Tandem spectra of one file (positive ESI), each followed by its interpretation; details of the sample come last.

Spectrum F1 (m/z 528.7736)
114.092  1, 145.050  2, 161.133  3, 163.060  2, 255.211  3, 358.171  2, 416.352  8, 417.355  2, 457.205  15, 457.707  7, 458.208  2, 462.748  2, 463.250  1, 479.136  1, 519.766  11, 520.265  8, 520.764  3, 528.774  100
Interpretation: By mass alone: 161.133 C12H17+. Eluted at 3.5 min.

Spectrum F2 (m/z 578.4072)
114.092  2 = C6H12NO+, 124.112  1 = C8H14N+, 126.129  1 = C8H16N+, 147.117  2 = C11H15+, 159.117  1 = C12H15+, 161.133  6 = C12H17+, 173.132  1 = C13H17+, 255.211  21 = C19H27+, 256.214  4, 273.221  3 = C19H29O+, 435.273  4 = C25H39O6+, 436.275  1, 560.394  11 = C33H54NO6+ loss of H2O, 561.396  4, 562.395  1, 576.388  2, 578.407  100 = C33H56NO7+ (precursor)
Interpretation: Composition C33H56NO7+; not identified further. Likely class: Steroids and steroid derivatives. A better scan would help confirm this. Eluted at 3.5 min.

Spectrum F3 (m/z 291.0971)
130.065  42 = C9H8N+, 132.080  15 = C9H10N+, 142.066  9 = C10H8N+, 146.060  13 = C9H8NO+, 158.084  8, 159.091  100 = C10H11N2+, 160.092  11, 170.060  34 = C11H8NO+, 183.091  7 = C12H11N2+, 184.076  18 = C12H10NO+, 185.071  27 = C11H9N2O+, 187.086  7 = C11H11N2O+, 188.070  27 = C11H10NO2+, 199.086  8 = C12H11N2O+ loss of C2H4O4, 200.070  7 = C12H10NO2+ loss of C2H5NO3, 201.102  13 = C12H13N2O+ loss of C2H2O4, 227.081  44 = C13H11N2O2+ loss of CH2O2 + H2O, 245.091  29 = C13H13N2O3+ loss of CH2O2
Interpretation: Tentatively Malonyltryptophan, O=C(O)CC(=O)NC(Cc1c[nH]c2ccccc12)C(=O)O (C14H14N2O5, [M+H]+). Likely class: Carboxylic acids and derivatives. Eluted at 2.6 min.
Candidates for C14H14N2O5 [M+H]+, with the chance of each: 0.67 Malonyltryptophan, O=C(O)CC(=O)NC(Cc1c[nH]c2ccccc12)C(=O)O; 0.33 none of these

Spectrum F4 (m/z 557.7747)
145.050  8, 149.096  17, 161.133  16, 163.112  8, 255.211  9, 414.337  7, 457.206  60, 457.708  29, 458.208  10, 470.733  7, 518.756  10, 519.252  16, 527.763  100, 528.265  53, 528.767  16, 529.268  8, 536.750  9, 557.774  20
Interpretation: Losses from the precursor: CH2O to 527.763. By mass alone: 161.133 C12H17+. Eluted at 3.5 min.

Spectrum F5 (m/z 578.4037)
114.092  3 = C6H12NO+, 126.127  3 = C8H16N+, 147.116  3 = C11H15+, 161.133  6 = C12H17+, 173.134  4 = C13H17+, 255.210  16 = C19H27+, 256.213  6, 273.219  5 = C19H29O+, 435.271  4 = C25H39O6+, 436.275  2, 560.392  10 = C33H54NO6+ loss of H2O, 561.392  4, 576.388  4, 578.403  100 = C33H56NO7+ (precursor)
Interpretation: Likely CC1CCC2(NC1)OC1CC3C4CCC5CC(OC6OC(CO)C(O)C(O)C6O)CCC5(C)C4CCC3(C)C1C2C or a close isomer (C33H55NO7, [M+H]+). Likely class: Steroids and steroid derivatives. Eluted at 3.2 min.
Candidates for C33H55NO7 [M+H]+, with the chance of each: 0.71 CC1CCC2(NC1)OC1CC3C4CCC5CC(OC6OC(CO)C(O)C(O)C6O)CCC5(C)C4CCC3(C)C1C2C; 0.29 none of these

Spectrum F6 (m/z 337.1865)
114.102  5 = C5H12N3+, 119.050  6 = C8H7O+, 131.129  6 = C5H15N4+, 147.044  5 = C9H7O2+, 175.039  32 = C10H7O3+, 176.043  8, 207.065  100 = C11H11O4+, 208.068  12, 320.157  4, 337.186  32 = C16H25N4O4+ (precursor)
Interpretation: Tentatively Sinapoylagmatine, COc1cc(C=CC(=O)NCCCCN=C(N)N)cc(OC)c1O (C16H24N4O4, [M+H]+). Likely class: Cinnamic acids and derivatives. Eluted at 2.1 min.
Candidates for C16H24N4O4 [M+H]+, with the chance of each: 0.66 Sinapoylagmatine, COc1cc(C=CC(=O)NCCCCN=C(N)N)cc(OC)c1O; 0.34 none of these

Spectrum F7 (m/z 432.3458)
145.102  4 = C11H13+, 161.131  8, 216.120  6, 255.207  12, 256.213  10, 273.220  67 = C19H29O+, 274.223  11, 357.284  5, 385.304  7, 414.335  100 = C27H44NO2+ loss of H2O, 415.337  31, 432.344  19 = C27H46NO3+ (precursor)
Interpretation: C27H46NO3+; most likely C27H45NO3 as [M+H]+. No structure assigned. Likely class: Steroids and steroid derivatives. A better scan would help confirm this. Eluted at 2.9 min.
Candidates for C27H45NO3 [M+H]+, with the chance of each: 0.16 CC1CNC2(OC3CC4C5CCC6CC(O)CCC6(C)C5CCC4(C)C3C2C)C(O)C1; 0.08 Peimine, CC1CCC2N(C1)CC1C3CC4C(CC(O)C5CC(O)CCC54C)C3CCC1C2(C)O; 0.08 CC1CNC2C(C)C3C(CC4C5CCC6CC(O)CCC6(C)C5CCC43C)OC2(O)C1; 0.04 CC1CNC2(CC1O)OC1CC3C4CCC5CC(O)CCC5(C)C4CCC3(C)C1C2C; 0.64 none of these

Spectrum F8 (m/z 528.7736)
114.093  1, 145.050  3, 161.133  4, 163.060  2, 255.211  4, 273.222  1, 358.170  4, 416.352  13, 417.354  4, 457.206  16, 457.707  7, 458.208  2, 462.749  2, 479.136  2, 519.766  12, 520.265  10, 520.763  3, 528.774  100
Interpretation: By mass alone: 161.133 C12H17+. Eluted at 3.5 min.

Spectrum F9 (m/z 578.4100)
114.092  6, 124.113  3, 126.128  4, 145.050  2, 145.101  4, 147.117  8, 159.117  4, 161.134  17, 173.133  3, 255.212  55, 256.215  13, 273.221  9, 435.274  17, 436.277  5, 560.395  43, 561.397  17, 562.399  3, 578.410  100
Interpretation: By mass alone: 173.133 C13H17+, 161.134 C12H17+, 159.117 C12H15+, 147.117 C11H15+, 145.101 C11H13+, 126.128 C8H16N+, 124.113 C8H14N+, 114.092 C6H12NO+. Eluted at 3.5 min.

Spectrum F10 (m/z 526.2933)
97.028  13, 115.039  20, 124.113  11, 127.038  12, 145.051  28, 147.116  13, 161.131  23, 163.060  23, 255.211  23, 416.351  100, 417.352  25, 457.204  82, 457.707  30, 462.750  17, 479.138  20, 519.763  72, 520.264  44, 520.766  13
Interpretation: By mass alone: 147.116 C11H15+, 124.113 C8H14N+, 115.039 C5H7O3+. Eluted at 3.6 min.

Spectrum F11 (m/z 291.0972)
130.065  62 = C9H8N+, 132.081  17 = C9H10N+, 142.063  7, 146.060  9 = C9H8NO+, 157.075  9 = C10H9N2+, 159.091  100 = C10H11N2+, 170.060  32 = C11H8NO+, 184.076  19 = C12H10NO+, 185.072  53 = C11H9N2O+, 187.085  8 = C11H11N2O+, 188.070  54 = C11H10NO2+, 199.086  11 = C12H11N2O+ loss of C2H4O4, 200.071  15 = C12H10NO2+ loss of C2H5NO3, 201.102  20 = C12H13N2O+ loss of C2H2O4, 227.081  61 = C13H11N2O2+ loss of CH2O2 + H2O, 228.084  11, 231.077  9 = C12H11N2O3+ loss of C2H4O2, 245.092  47 = C13H13N2O3+ loss of CH2O2
Interpretation: Tentatively Malonyltryptophan, O=C(O)CC(=O)NC(Cc1c[nH]c2ccccc12)C(=O)O (C14H14N2O5, [M+H]+). Likely class: Carboxylic acids and derivatives. Eluted at 2.6 min.
Candidates for C14H14N2O5 [M+H]+, with the chance of each: 0.67 Malonyltryptophan, O=C(O)CC(=O)NC(Cc1c[nH]c2ccccc12)C(=O)O; 0.33 none of these

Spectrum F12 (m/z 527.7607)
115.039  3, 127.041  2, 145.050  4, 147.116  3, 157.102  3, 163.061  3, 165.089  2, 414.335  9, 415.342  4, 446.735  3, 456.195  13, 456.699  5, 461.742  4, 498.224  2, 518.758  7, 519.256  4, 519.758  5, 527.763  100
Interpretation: By mass alone: 157.102 C12H13+, 115.039 C5H7O3+. Eluted at 3.4 min.

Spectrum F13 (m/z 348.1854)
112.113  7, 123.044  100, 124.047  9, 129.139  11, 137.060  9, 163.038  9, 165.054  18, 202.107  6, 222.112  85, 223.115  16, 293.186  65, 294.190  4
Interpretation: By mass alone: 129.139 C7H17N2+, 112.113 C7H14N+. Eluted at 2.7 min.

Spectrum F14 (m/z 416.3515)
161.133  10 = C12H17+, 255.210  5 = C19H27+, 273.221  15 = C19H29O+, 274.221  9, 398.341  7 = C27H44NO+ loss of H2O, 414.335  3, 416.351  100 = C27H46NO2+ (precursor)
Interpretation: [M+H]+ of C27H45NO2, probably Tomatidine, CC1CCC2(NC1)OC1CC3C4CCC5CC(O)CCC5(C)C4CCC3(C)C1C2C. Likely class: Steroids and steroid derivatives. Eluted at 3.2 min.
Candidates for C27H45NO2 [M+H]+, with the chance of each: 0.89 Tomatidine, CC1CCC2(NC1)OC1CC3C4CCC5CC(O)CCC5(C)C4CCC3(C)C1C2C; 0.11 none of these

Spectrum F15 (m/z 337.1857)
114.103  7 = C5H12N3+, 119.048  6 = C8H7O+, 147.044  15 = C9H7O2+, 148.052  4, 175.039  39 = C10H7O3+, 176.044  4, 207.065  100 = C11H11O4+, 208.068  17, 277.153  4 = C15H21N2O3+ loss of CH4N2O, 278.134  4, 337.188  28 = C16H25N4O4+ (precursor)
Interpretation: Tentatively Sinapoylagmatine, COc1cc(C=CC(=O)NCCCCN=C(N)N)cc(OC)c1O (C16H24N4O4, [M+H]+). Likely class: Cinnamic acids and derivatives. Eluted at 2.4 min.
Candidates for C16H24N4O4 [M+H]+, with the chance of each: 0.66 Sinapoylagmatine, COc1cc(C=CC(=O)NCCCCN=C(N)N)cc(OC)c1O; 0.34 none of these

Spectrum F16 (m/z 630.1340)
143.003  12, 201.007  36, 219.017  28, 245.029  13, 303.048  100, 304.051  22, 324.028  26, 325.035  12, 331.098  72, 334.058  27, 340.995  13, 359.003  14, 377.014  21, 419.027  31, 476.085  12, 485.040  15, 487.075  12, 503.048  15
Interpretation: Formula candidates: C25H28NO18+ 0.09. Eluted at 2.8 min.

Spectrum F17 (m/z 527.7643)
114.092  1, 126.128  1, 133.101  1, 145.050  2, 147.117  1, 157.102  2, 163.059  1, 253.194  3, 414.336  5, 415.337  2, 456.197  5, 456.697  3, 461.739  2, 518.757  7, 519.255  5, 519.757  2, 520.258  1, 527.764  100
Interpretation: By mass alone: 157.102 C12H13+, 147.117 C11H15+, 133.101 C10H13+, 126.128 C8H16N+, 114.092 C6H12NO+. Eluted at 3.4 min.

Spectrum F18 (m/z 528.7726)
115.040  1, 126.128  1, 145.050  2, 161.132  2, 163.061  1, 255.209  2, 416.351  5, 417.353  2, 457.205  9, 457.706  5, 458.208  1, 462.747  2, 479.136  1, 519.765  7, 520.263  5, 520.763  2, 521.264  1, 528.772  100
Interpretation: By mass alone: 161.132 C12H17+, 126.128 C8H16N+. Eluted at 3.5 min.

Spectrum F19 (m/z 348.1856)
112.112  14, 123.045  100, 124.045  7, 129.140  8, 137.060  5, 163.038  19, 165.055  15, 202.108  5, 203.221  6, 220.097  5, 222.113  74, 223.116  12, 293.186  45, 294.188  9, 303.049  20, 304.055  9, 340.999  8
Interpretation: By mass alone: 129.140 C7H17N2+, 112.112 C7H14N+. Eluted at 2.8 min.

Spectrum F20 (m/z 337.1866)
131.128  6 = C5H15N4+, 147.045  7 = C9H7O2+, 175.038  34 = C10H7O3+, 207.065  100 = C11H11O4+, 208.068  11, 337.186  29 = C16H25N4O4+ (precursor)
Interpretation: Tentatively Sinapoylagmatine, COc1cc(C=CC(=O)NCCCCN=C(N)N)cc(OC)c1O (C16H24N4O4, [M+H]+). Likely class: Cinnamic acids and derivatives. Eluted at 2.1 min.
Candidates for C16H24N4O4 [M+H]+, with the chance of each: 0.66 Sinapoylagmatine, COc1cc(C=CC(=O)NCCCCN=C(N)N)cc(OC)c1O; 0.34 none of these

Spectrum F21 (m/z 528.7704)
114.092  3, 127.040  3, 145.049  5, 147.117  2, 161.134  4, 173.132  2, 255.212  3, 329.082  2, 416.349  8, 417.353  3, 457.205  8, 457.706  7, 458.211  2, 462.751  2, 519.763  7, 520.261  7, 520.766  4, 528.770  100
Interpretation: By mass alone: 147.117 C11H15+. Eluted at 3.2 min.

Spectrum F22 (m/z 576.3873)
114.092  3 = C6H12NO+, 121.101  2 = C9H13+, 127.113  2, 147.115  4, 157.101  3 = C12H13+, 159.118  5 = C12H15+, 253.195  14 = C19H25+, 271.208  2, 396.319  2, 433.254  3, 542.777  2, 558.377  9 = C33H52NO6+ loss of H2O, 559.382  2, 574.368  4, 576.389  100 = C33H54NO7+ (precursor)
Interpretation: Tentatively 3beta-{O-glucopyranosyloxy}-22alphaN-spirosol-5-ene, CC1CCC2(NC1)OC1CC3C4CC=C5CC(OC6OC(CO)C(O)C(O)C6O)CCC5(C)C4CCC3(C)C1C2C or a related isomer (C33H53NO7, [M+H]+). Likely class: Steroids and steroid derivatives. Eluted at 3.4 min.
Candidates for C33H53NO7 [M+H]+, with the chance of each: 0.53 3beta-{O-glucopyranosyloxy}-22alphaN-spirosol-5-ene, CC1CCC2(NC1)OC1CC3C4CC=C5CC(OC6OC(CO)C(O)C(O)C6O)CCC5(C)C4CCC3(C)C1C2C; 0.47 none of these

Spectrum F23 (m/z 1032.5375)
115.039  4 = C5H7O3+, 127.040  4 = C6H7O3+, 145.050  9 = C6H9O4+, 157.101  4 = C12H13+, 163.061  5 = C6H11O5+, 253.195  25 = C19H25+, 254.199  4, 271.205  6 = C19H27O+, 378.315  4 = C27H40N+, 396.325  15 = C27H42NO+, 397.328  4, 414.336  21 = C27H44NO2+, 415.339  7, 576.388  8 = C33H54NO7+, 577.390  3, 1014.524  7 = C50H80NO20+ loss of H2O, 1015.529  4, 1032.537  100 = C50H82NO21+ (precursor)
Interpretation: Likely Dehydrotomatine, CC1CCC2(NC1)OC1CC3C4CC=C5CC(OC6OC(CO)C(OC7OC(CO)C(O)C(OC8OCC(O)C(O)C8O)C7OC7OC(CO)C(O)C(O)C7O)C(O)C6O)CCC5(C)C4CCC3(C)C1C2C or a close isomer (C50H81NO21, [M+H]+). Likely class: Steroids and steroid derivatives. Eluted at 3.4 min.
Candidates for C50H81NO21 [M+H]+, with the chance of each: 0.44 Dehydrotomatine, CC1CCC2(NC1)OC1CC3C4CC=C5CC(OC6OC(CO)C(OC7OC(CO)C(O)C(OC8OCC(O)C(O)C8O)C7OC7OC(CO)C(O)C(O)C7O)C(O)C6O)CCC5(C)C4CCC3(C)C1C2C; 0.56 none of these

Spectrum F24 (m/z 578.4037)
107.084  1 = C8H11+, 114.091  3 = C6H12NO+, 126.128  3 = C8H16N+, 127.040  1 = C6H7O3+, 147.115  1, 159.117  1 = C12H15+, 161.132  4 = C12H17+, 255.209  16 = C19H27+, 256.213  4, 257.215  1, 273.220  2 = C19H29O+, 398.343  1 = C27H44NO+, 435.275  4 = C25H39O6+, 560.392  8 = C33H54NO6+ loss of H2O, 561.392  2, 562.393  1, 576.386  2, 578.404  100 = C33H56NO7+ (precursor)
Interpretation: Likely CC1CCC2(NC1)OC1CC3C4CCC5CC(OC6OC(CO)C(O)C(O)C6O)CCC5(C)C4CCC3(C)C1C2C or a close isomer (C33H55NO7, [M+H]+). Likely class: Steroids and steroid derivatives. Eluted at 3.2 min.
Candidates for C33H55NO7 [M+H]+, with the chance of each: 0.70 CC1CCC2(NC1)OC1CC3C4CCC5CC(OC6OC(CO)C(O)C(O)C6O)CCC5(C)C4CCC3(C)C1C2C; 0.30 none of these

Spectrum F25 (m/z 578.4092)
114.092  5 = C6H12NO+, 124.113  2 = C8H14N+, 126.128  3 = C8H16N+, 145.101  3 = C11H13+, 147.117  6 = C11H15+, 159.117  3 = C12H15+, 161.133  13 = C12H17+, 173.133  3 = C13H17+, 255.212  44 = C19H27+, 256.214  11, 273.222  6 = C19H29O+, 435.274  12 = C25H39O6+, 436.276  3, 560.395  37 = C33H54NO6+ loss of H2O, 561.396  11, 562.398  2, 576.387  2, 578.409  100 = C33H56NO7+ (precursor)
Interpretation: C33H56NO7+; most likely C33H55NO7 as [M+H]+. No structure assigned. A better scan would help confirm this. Eluted at 3.5 min.
Candidates for C33H55NO7 [M+H]+, with the chance of each: 0.40 CC1CCC2(NC1)OC1CC3C4CCC5CC(OC6OC(CO)C(O)C(O)C6O)CCC5(C)C4CCC3(C)C1C2C; 0.60 none of these

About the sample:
Source: Solanum lycopersicum
Acquired on: maXis
Method: maXis QTOF, C18, positive mode
Material: petiole
Data set: 3D Nightshade MaXis
